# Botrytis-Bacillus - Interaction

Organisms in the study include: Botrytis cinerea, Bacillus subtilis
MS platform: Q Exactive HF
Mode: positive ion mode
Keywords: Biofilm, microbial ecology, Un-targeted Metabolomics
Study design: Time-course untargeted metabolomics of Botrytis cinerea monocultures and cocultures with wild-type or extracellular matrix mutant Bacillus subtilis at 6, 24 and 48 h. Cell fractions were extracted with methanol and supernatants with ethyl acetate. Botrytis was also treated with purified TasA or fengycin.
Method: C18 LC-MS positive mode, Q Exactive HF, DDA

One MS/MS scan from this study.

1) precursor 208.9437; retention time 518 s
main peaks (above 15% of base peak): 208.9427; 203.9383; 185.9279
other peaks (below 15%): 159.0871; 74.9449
Likely inorganic or metal-containing ion. This scan alone may not settle the call.
